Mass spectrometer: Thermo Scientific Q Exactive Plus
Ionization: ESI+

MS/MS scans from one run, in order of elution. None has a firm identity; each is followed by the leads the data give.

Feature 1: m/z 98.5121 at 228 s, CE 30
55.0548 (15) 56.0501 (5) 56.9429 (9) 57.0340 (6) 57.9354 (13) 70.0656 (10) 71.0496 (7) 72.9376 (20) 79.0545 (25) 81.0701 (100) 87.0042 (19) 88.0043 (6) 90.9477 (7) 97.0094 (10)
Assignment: No formula scored well. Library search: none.

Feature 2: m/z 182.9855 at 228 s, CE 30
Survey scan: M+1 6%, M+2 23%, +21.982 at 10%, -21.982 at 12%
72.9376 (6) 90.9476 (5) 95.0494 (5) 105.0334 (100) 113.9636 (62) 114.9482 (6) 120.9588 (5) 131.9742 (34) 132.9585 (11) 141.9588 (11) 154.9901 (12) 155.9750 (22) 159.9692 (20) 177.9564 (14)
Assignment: Reads as inorganic or metal-containing ion.

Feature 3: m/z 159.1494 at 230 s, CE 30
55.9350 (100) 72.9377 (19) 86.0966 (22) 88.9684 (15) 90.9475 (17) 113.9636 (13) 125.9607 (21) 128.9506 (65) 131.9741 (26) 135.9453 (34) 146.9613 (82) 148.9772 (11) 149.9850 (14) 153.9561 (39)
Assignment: Likely C3:0 Cadaverine, CCC(=O)NCCCCCN (C8H18N2O, [M+H]+). Some main peaks are unassigned, so the spectrum may be mixed. The spectrum may be mixed.

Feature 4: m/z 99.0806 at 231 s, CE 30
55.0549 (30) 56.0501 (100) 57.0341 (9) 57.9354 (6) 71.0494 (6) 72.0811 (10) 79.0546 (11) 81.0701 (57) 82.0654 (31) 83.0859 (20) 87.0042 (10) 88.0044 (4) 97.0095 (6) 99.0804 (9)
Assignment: Ion formula C6H11O+; adduct and structure open. The spectrum may be mixed.

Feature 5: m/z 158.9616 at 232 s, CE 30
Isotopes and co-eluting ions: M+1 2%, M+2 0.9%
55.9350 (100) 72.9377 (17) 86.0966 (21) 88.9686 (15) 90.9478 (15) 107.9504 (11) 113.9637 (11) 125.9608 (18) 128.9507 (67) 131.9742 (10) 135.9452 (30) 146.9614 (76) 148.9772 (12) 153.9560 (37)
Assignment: Reads as inorganic or metal-containing ion.

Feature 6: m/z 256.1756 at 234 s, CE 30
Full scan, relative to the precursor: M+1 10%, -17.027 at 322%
61.8893 (8) 87.0444 (13)[C4H7O2+] 89.0597 (100)[C4H9O2+] 112.0505 (11) 133.0856 (57) 177.1118 (12)[C8H17O4+] 182.0961 (8) 239.1485 (76)[C10H23O6+] 240.1514 (10)
Assignment: Likely pentaethylene glycol, OCCOCCOCCOCCOCCO (C10H22O6, [M+NH4]+).
Candidates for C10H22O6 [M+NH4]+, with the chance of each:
- pentaethylene glycol, OCCOCCOCCOCCOCCO: 0.90
- none of these: 0.10

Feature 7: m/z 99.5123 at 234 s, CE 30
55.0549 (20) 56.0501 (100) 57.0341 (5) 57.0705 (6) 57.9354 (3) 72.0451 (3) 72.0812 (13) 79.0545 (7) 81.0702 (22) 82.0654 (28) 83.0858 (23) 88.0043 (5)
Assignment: No formula scored well. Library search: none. The spectrum may be mixed.

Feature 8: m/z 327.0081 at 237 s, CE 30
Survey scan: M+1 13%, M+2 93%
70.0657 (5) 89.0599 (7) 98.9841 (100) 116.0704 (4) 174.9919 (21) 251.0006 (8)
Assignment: Tentative composition C9H19Cl3O4P+.
Candidates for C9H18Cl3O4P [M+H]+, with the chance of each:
- Tris(2-chloropropyl) phosphate, CC(Cl)COP(=O)(OCC(C)Cl)OCC(C)Cl: 0.19
- Tris(1-chloro-2-propyl)phosphate, CC(CCl)OP(=O)(OC(C)CCl)OC(C)CCl: 0.17
- bis(1-chloropropan-2-yl) 2-chloropropyl phosphate, CC(Cl)COP(=O)(OC(C)CCl)OC(C)CCl: 0.06
- 1-chloropropan-2-yl bis(2-chloropropyl) phosphate, CC(Cl)COP(=O)(OCC(C)Cl)OC(C)CCl: 0.04
- Tris(3-chloropropyl) phosphate, O=P(OCCCCl)(OCCCCl)OCCCCl: 0.04
- none of these: 0.50

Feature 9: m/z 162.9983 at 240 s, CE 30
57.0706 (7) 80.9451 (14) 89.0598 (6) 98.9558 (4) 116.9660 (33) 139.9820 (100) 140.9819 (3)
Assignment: Reads as inorganic or metal-containing ion. The spectrum may be mixed.

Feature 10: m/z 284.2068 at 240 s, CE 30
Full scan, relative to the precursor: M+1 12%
57.0706 (6)[C4H9+] 71.0861 (7)[C5H11+] 89.0597 (64)[C4H9O2+] 103.0390 (32)[C4H7O3+] 103.0748 (6)[C5H11O2+] 119.0707 (6)[C5H11O3+] 130.9980 (7) 133.0858 (39) 147.0653 (7)[C6H11O4+] 177.1125 (11) 195.0143 (6) 221.1021 (10) 239.1490 (100)[C10H23O6+] 249.0971 (12)
Assignment: Likely formula C12H26O6 ([M+NH4]+, ion C12H30NO6+).

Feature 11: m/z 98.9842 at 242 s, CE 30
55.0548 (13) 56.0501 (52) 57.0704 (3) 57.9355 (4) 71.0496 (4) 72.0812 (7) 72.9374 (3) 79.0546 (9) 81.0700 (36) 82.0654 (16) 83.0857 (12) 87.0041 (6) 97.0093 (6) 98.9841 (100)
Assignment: No formula scored well. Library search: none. The spectrum may be mixed.

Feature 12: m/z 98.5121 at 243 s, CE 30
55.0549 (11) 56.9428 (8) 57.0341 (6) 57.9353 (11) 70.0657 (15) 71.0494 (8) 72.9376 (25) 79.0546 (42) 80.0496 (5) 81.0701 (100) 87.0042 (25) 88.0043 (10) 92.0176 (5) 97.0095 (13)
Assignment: No formula scored well. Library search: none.

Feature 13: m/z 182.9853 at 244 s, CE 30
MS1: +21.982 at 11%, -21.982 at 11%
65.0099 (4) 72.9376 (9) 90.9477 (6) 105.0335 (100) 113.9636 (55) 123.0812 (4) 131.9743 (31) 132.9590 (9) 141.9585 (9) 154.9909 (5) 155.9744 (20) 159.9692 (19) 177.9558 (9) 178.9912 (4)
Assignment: Reads as inorganic or metal-containing ion.

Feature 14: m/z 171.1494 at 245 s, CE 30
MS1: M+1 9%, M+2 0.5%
55.0547 (9)[C4H7+] 69.0704 (16)[C5H9+] 72.0448 (66)[C3H6NO+] 83.0858 (21)[C6H11+] 89.0709 (100)[C3H9N2O+] 125.1321 (4) 130.9660 (3) 148.9772 (10) 171.1492 (97)[C9H19N2O+ precursor]
Assignment: Likely formula C9H18N2O ([M+H]+, ion C9H19N2O+).
Candidates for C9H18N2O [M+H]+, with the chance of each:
- 3-Cyclohexyl-1,1-dimethylurea, CN(C)C(=O)NC1CCCCC1: 0.28
- none of these: 0.72

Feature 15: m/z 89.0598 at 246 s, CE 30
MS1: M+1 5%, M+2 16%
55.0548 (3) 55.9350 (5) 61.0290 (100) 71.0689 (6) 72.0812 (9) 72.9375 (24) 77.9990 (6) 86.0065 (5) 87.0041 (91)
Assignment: Likely formula C4H8O2 ([M+H]+, ion C4H9O2+). Some main peaks are unassigned, so the spectrum may be mixed.

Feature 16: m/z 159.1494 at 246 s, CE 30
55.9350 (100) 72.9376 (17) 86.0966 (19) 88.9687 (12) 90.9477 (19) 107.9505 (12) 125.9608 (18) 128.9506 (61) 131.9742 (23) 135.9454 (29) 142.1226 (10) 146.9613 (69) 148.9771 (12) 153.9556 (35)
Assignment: Likely C3:0 Cadaverine, CCC(=O)NCCCCCN (C8H18N2O, [M+H]+). Some main peaks are unassigned, so the spectrum may be mixed. The spectrum may be mixed.

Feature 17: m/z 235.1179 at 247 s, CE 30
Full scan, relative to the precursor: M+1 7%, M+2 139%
57.0706 (17)[C4H9+] 59.0498 (19)[C3H7O+] 87.0442 (65)[C4H7O2+] 89.0598 (53)[C4H9O2+] 101.0599 (7)[C5H9O2+] 103.0389 (100)[C4H7O3+] 121.0862 (14)[C5H13O3+] 131.0704 (14)[C6H11O3+] 133.0859 (18) 147.0650 (8)[C6H11O4+] 179.1070 (14) 182.9527 (6) 217.1966 (7) 235.1180 (17)[C10H19O6+ precursor]
Assignment: Likely formula C10H18O6 ([M+H]+, ion C10H19O6+).
Candidates, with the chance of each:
- O=C1COCCOCCOCCOCCO1 as [M+H]+ (in silico): 0.12
- O=C(CO)OCCOCCOCCOCCO as [M+H-H2O]+: 0.05
- none of these: 0.83

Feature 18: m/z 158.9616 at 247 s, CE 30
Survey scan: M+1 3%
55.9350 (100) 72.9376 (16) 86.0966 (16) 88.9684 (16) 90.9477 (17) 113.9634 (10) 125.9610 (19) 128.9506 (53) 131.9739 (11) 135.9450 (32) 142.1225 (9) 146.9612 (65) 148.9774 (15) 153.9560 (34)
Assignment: Reads as inorganic or metal-containing ion.

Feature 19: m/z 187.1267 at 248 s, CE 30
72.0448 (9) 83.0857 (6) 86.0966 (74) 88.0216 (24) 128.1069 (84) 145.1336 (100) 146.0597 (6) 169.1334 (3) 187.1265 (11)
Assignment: Ion formula C9H19N2S+; adduct and structure open. This scan alone may not settle the call. Some main peaks are unassigned, so the spectrum may be mixed. The spectrum may be mixed.

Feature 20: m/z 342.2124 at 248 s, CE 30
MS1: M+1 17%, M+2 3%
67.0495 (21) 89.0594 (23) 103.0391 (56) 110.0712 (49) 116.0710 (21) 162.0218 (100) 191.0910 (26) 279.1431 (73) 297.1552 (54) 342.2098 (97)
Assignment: Mass differences fit C2H7N to 297.1552. Small ions: 116.0710 C5H10NO2+, 110.0712 C5H8N3+, 103.0391 C4H7O3+, 89.0594 C4H9O2+. Often a marker: 110.0712 (histidine immonium), 89.0594 (polyethylene glycol unit); isomers are possible. No formula scored well. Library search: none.

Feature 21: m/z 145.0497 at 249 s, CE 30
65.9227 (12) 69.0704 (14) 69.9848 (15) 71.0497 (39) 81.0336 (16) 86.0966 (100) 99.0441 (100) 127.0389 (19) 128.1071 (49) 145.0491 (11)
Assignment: Mass differences fit CH2O2 to 99.0441, C2H2O3 to 71.0497. Small ions: 127.0389 C6H7O3+, 99.0441 C5H7O2+, 81.0336 C5H5O+, 71.0497 C4H7O+, 69.0704 C5H9+. No formula scored well. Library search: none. The spectrum may be mixed.

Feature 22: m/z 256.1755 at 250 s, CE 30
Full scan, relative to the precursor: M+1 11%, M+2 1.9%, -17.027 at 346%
86.0963 (27) 89.0597 (98)[C4H9O2+] 110.0711 (14) 112.0505 (100) 121.8481 (6) 129.1022 (11) 133.0858 (65) 151.0959 (7)[C6H15O4+] 190.0605 (21) 219.0731 (7) 239.1490 (64)[C10H23O6+]
Assignment: Ion formula C10H26NO6+; adduct and structure open.

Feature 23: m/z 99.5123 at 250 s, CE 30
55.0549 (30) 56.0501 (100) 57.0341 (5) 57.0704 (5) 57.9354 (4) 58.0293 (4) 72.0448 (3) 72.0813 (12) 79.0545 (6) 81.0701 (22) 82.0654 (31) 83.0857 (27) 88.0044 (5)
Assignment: No formula scored well. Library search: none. The spectrum may be mixed.

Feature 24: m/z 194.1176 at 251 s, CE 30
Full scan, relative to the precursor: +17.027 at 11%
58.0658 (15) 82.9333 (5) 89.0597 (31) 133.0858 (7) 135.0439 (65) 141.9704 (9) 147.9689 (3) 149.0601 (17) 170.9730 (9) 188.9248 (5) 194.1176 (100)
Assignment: Mass differences fit C2H7N to 149.0601, C3H9N to 135.0439. Small ions: 89.0597 C4H9O2+, 58.0658 C3H8N+. Often a marker: 89.0597 (polyethylene glycol unit); isomers are possible. No formula scored well. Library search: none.

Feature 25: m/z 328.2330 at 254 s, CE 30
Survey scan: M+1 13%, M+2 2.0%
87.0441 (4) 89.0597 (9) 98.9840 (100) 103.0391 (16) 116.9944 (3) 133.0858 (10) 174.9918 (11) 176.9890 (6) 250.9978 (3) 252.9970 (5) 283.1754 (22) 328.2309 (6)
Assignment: Tentative composition C14H34NO7+. The call may need more than this one scan. Some main peaks are unassigned, so the spectrum may be mixed.

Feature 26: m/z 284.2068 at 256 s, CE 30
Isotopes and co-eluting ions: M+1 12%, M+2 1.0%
89.0597 (61)[C4H9O2+] 90.0629 (4) 103.0388 (21)[C4H7O3+] 130.9982 (7) 133.0857 (45) 134.0890 (4) 151.0965 (3) 177.1125 (8) 195.1230 (3) 239.1488 (100)[C10H23O6+] 240.1522 (4) 249.0964 (4) 284.2054 (4)[C12H30NO6+ precursor]
Assignment: Tentatively 3,6,9,12,15-Pentaoxaheptadecan-1-ol, CCOCCOCCOCCOCCOCCO (C12H26O6, [M+NH4]+).
Candidates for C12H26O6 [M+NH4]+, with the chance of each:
- 3,6,9,12,15-Pentaoxaheptadecan-1-ol, CCOCCOCCOCCOCCOCCO: 0.53
- none of these: 0.47

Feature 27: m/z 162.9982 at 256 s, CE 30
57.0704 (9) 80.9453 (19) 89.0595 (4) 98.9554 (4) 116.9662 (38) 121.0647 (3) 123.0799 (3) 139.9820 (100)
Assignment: Reads as inorganic or metal-containing ion. The spectrum may be mixed.

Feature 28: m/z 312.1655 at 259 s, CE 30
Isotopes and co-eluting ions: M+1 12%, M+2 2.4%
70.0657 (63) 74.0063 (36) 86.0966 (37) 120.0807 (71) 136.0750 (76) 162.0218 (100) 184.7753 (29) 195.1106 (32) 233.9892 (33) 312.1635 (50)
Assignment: Tentative composition C12H26NO8+. The call may need more than this one scan.

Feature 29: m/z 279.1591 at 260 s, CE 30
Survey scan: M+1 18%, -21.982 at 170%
57.0705 (20)[C4H9+] 59.0497 (5)[C3H7O+] 87.0442 (12)[C4H7O2+] 89.0600 (7) 103.0390 (34)[C4H7O3+] 149.0234 (100)[C8H5O3+] 167.0342 (6)[C8H7O4+] 187.8830 (3) 247.8506 (3)
Assignment: Likely formula C16H22O4 ([M+H]+, ion C16H23O4+).
Candidates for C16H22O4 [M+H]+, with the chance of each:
- Dibutyl phthalate, CCCCOC(=O)c1ccccc1C(=O)OCCCC: 0.30
- Diisobutyl phthalate, CC(C)COC(=O)c1ccccc1C(=O)OCC(C)C: 0.07
- none of these: 0.63
